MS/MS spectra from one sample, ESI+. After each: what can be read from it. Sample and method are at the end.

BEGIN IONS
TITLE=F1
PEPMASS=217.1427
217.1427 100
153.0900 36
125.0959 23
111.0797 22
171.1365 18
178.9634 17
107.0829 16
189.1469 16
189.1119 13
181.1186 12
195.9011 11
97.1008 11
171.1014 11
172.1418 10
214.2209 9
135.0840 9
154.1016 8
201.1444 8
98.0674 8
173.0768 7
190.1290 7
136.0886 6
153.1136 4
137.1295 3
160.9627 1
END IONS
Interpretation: Likely formula C11H20O4 ([M+H]+, ion C11H21O4+). It comes off at 264 s.
Possible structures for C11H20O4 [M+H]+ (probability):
- azelaic acid monoethyl ester, CCOC(=O)CCCCCCCC(=O)O (38%)
- CCOC(=O)CCC1CC(C)C(CO)O1 (4%)
- other (58%)
Peaks:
- 217.1427 C11H21O4+ (precursor)
- 189.1469 C10H21O3+ (loss of CO)
- 189.1119 C9H17O4+ (loss of C2H4)
- 171.1365 C10H19O2+ (loss of CH2O2)
- 171.1014 C9H15O3+ (loss of C2H6O)
- 153.0900 C9H13O2+ (loss of C2H8O2)
- 125.0959 C8H13O+ (loss of C3H8O3)
- 111.0797 C7H11O+
- 97.1008 C7H13+

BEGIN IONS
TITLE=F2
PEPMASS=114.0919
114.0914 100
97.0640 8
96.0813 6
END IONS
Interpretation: Likely formula C6H11NO ([M+H]+, ion C6H12NO+). A better scan would help confirm this. It comes off at 270 s.
Peaks:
- 114.0914 C6H12NO+ (precursor)
- 97.0640 C6H9O+ (loss of NH3)
- 96.0813 C6H10N+ (loss of H2O)

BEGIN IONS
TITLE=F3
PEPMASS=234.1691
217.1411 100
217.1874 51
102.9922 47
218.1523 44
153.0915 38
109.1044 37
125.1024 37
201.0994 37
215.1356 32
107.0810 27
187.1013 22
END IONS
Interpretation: Ion formula C11H24NO4+; adduct and structure open. A better scan would help confirm this. It comes off at 267 s.

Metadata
Organism: Homo sapiens
Instrument: maXis
Sample: treatment: common beauty products applied; material: skin swab, Face; time: week 5.5; clinical group: healthy; method: C18 positive ESI, maXis Q-TOF
Data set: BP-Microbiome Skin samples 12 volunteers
